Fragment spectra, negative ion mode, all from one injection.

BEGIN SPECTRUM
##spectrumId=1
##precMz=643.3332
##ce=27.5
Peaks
59.014  880 C2H3O2-
71.014  490 C3H3O2-
89.024  380 C3H5O3-
101.025  420 C4H5O3-
151.113  1379 C10H15O-
169.123  9481 C10H17O2-
171.102  780 C9H15O3-
183.138  420 C11H19O2-
211.134  4751 C12H19O3-
212.137  450
213.113  1260 C11H17O4-
449.199  830
643.333  9999 precursor
END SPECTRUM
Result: Tentatively the lipid MGDG 23:4;O3 (C32H52O13, [M-H]-).

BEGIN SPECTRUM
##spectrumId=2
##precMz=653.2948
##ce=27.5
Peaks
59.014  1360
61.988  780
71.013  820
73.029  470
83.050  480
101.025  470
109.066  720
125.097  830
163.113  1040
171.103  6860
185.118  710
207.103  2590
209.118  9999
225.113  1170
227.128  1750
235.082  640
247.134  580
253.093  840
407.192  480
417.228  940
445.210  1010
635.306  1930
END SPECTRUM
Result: Small ions: 171.103 C9H15O3-, 163.113 C11H15O-, 125.097 C8H13O-, 109.066 C7H9O-, 71.013 C3H3O2-, 59.014 C2H3O2-. No confident formula. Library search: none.

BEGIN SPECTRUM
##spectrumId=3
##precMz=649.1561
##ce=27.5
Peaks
109.029  3759 C6H5O2-
123.045  1240 C7H7O2-
124.017  2080 C6H4O3-•
125.024  3650 C6H5O3-
137.024  1400 C7H5O3-
168.006  1780 C7H4O5-•
169.014  1770 C7H5O5-
177.019  4619 C9H5O4-
183.030  4589 C8H7O5-
193.051  920 C10H9O4-
203.072  1280 C12H11O3-
209.045  940 C10H9O5-
245.082  1810 C14H13O4-
271.061  1310 C15H11O5-
289.072  9999 C15H13O6-
323.056  1150 C18H11O6-
341.066  1850 C18H13O7-
355.082  4480 C19H15O7-
373.093  960 C19H17O8-
451.104  1050 C24H19O9-
465.119  1340 C25H21O9-
483.130  1670 C25H23O10-
END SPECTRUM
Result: Tentative composition C33H29O14-.

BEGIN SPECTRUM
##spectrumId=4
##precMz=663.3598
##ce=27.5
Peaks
59.014  820 C2H3O2-
61.988  500
71.014  640 C3H3O2-
101.024  680 C4H5O3-
171.103  850 C9H15O3-
183.139  410 C11H19O2-
209.118  960 C12H17O3-
211.133  1579 C12H19O3-
229.144  830 C12H21O4-
329.233  9999 C18H33O5-
330.236  460
353.233  920 C20H33O5-
371.242  590
END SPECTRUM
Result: Tentative composition C32H55O14-.

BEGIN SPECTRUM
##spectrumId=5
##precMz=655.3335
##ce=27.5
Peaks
59.014  2240 C2H3O2-
71.014  1470 C3H3O2-
101.024  960 C4H5O3-
109.066  2500 C7H9O-
163.113  1120 C11H15O-
183.139  870 C11H19O2-
185.118  980 C10H17O3-
207.103  5771 C12H15O3-
209.118  1750 C12H17O3-
211.134  9999 C12H19O3-
225.113  3798 C12H17O4-
253.093  1040 C9H17O8-
373.241  870
383.223  2030 C24H31O4-
401.233  3410 C24H33O5-
419.244  1490 C24H35O6-
461.206  840
609.325  820
619.310  890
637.323  7480 C33H49O12- (loss of H2O)
638.326  800
655.333  3889 precursor
END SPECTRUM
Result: Tentative composition C33H51O13-.

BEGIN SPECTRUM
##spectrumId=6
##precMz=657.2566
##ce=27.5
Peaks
59.014  460 C2H3O2-
122.061  720 C7H8NO-
136.077  1260 C8H10NO-
209.118  2010 C12H17O3-
211.134  2729 C12H19O3-
214.124  990 C14H16NO-
227.129  400 C12H19O4-
229.098  450 C13H13N2O2-
241.098  550 C14H13N2O2-
242.106  1560 C14H14N2O2-•
257.130  7831 C15H17N2O2-
301.119  9999 C16H17N2O4-
302.123  550
355.131  570 C19H19N2O5-
495.368  470
END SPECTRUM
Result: Tentative composition C35H37N4O9-.

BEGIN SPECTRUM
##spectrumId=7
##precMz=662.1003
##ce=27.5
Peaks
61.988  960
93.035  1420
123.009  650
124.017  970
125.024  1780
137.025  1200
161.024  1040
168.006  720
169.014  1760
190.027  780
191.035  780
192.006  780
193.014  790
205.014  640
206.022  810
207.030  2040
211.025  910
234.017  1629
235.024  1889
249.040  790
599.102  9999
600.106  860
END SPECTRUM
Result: Small ions: 125.024 C6H5O3-, 93.035 C6H5O-. No confident formula. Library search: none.

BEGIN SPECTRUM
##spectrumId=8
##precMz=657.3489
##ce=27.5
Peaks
83.050  430 C5H7O-
183.139  630 C11H19O2-
209.118  9237 C12H17O3-
211.134  9999 C12H19O3-
227.129  1450 C12H19O4-
253.093  910 C9H17O8-
447.223  450 C21H35O10-
END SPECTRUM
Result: Likely formula C33H54O13 ([M-H]-, ion C33H53O13-).

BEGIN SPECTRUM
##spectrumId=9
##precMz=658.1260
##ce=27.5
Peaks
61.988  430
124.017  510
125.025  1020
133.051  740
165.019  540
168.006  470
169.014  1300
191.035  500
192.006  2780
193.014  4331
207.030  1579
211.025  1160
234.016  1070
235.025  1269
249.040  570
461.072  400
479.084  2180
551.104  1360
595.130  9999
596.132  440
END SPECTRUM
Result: Ranked ion formulas (unconfirmed): C26H28NO19-, score 0.84. Top candidate: [M-H]- of C26H29NO19. Under C26H28NO19-: fragment formulas: 551.104 C24H23O15-, 479.084 C21H19O13-, 461.072 C21H17O12-, 249.040 C12H9O6-, 235.025 C11H7O6-, 211.025 C9H7O6-, 207.030 C10H7O5-, 193.014 C9H5O5-, 191.035 C10H7O4-, 169.014 C7H5O5-, 165.019 C8H5O4-, 133.051 C5H9O4-, 125.025 C6H5O3-. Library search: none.

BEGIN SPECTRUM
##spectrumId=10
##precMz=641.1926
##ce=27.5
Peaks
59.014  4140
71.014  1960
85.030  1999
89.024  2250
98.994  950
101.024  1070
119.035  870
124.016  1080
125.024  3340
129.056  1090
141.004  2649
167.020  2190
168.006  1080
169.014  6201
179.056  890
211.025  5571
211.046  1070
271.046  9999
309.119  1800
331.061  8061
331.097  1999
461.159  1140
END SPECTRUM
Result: Ranked ion formulas (unconfirmed): C25H37O19-, score 0.87. Under C25H37O19-: peaks explained: 331.097 C21H15O4-, 331.061 C20H11O5-, 309.119 C12H21O9-, 271.046 C11H11O8-, 211.046 C6H11O8-, 211.025 C9H7O6-, 179.056 C6H11O6-, 169.014 C7H5O5-, 167.020 C4H7O7-, 141.004 C2H5O7-, 129.056 C6H9O3-, 125.024 C6H5O3-, 119.035 C4H7O4-, 101.024 C4H5O3-, 89.024 C3H5O3-, 85.030 C4H5O2-, 71.014 C3H3O2-, 59.014 C2H3O2-. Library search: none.

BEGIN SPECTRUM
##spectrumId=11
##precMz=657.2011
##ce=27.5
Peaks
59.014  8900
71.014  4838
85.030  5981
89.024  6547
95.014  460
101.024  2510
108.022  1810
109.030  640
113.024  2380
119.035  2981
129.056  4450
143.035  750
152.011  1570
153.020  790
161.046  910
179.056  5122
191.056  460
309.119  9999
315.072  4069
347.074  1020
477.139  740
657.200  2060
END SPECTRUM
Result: Small ions: 161.046 C6H9O5-, 143.035 C6H7O4-, 129.056 C6H9O3-, 119.035 C4H7O4-, 113.024 C5H5O3-, 109.030 C6H5O2-, 101.024 C4H5O3-, 89.024 C3H5O3-, 85.030 C4H5O2-, 71.014 C3H3O2-, 59.014 C2H3O2-. Possible markers: 113.024 (hexuronic acid or hexose fragment), 89.024 (lactate). No confident formula. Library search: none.

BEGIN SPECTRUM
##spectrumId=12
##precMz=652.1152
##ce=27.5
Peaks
61.988  1230
71.014  430 C3H3O2-
107.014  690
123.009  890
124.017  1330 C6H4O3-•
125.024  2561 C6H5O3-
139.040  660 C7H7O3-
168.006  1639 C7H4O5-•
169.014  3491 C7H5O5-
183.030  2070 C8H7O5-
295.048  420
297.063  440
313.057  490 C13H13O9-
479.082  1030 C21H19O13-
589.120  9999
590.123  780
END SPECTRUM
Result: Tentative composition C27H26NO18-.

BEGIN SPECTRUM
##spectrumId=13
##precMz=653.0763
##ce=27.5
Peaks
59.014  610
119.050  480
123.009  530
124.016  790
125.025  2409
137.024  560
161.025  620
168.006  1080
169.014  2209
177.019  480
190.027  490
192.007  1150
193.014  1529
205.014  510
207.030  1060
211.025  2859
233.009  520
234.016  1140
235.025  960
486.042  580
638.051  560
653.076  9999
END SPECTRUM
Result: Small ions: 125.025 C6H5O3-, 59.014 C2H3O2-. No confident formula. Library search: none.

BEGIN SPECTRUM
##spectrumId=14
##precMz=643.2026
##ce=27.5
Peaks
108.022  1450 C6H4O2-•
109.030  1570 C6H5O2-
122.037  410
132.022  870
133.029  470 C8H5O2-
134.037  1250 C8H6O2-•
149.025  640 C8H5O3-
150.032  1750 C8H6O3-•
160.017  5322
161.024  1180 C9H5O3-
165.056  1450 C9H9O3-
175.040  6518 C10H7O3-
193.051  980 C10H9O4-
337.093  850 C16H17O8-
341.103  840 C19H17O6-
447.130  9999 C22H23O10-
448.133  770
595.181  800 C31H31O12- (loss of CH4O2)
END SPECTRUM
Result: Tentative composition C32H35O14-.

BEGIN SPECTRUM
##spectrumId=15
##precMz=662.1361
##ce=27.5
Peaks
61.988  1490
93.035  730 C6H5O-
107.014  690
109.030  750 C6H5O2-
123.009  1140
124.017  1050 C6H4O3-•
125.024  2971 C6H5O3-
134.037  860
137.025  780 C7H5O3-
160.017  720
161.024  1160 C9H5O3-
168.006  810
169.014  3650 C7H5O5-
175.040  1000 C10H7O3-
183.030  550 C8H7O5-
193.014  530 C9H5O5-
193.051  610 C10H9O4-
207.030  1280 C10H7O5-
234.017  900
235.025  780 C11H7O6-
599.141  9999
600.144  1230
END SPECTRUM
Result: Tentative composition C29H28NO17-.

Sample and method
Organism listed for the study: Bergenia purpurascens
Acquired on: Q Exactive
Project: Reference metabolome of Bergenia purpurascens, several tissues, redundant spectra removed
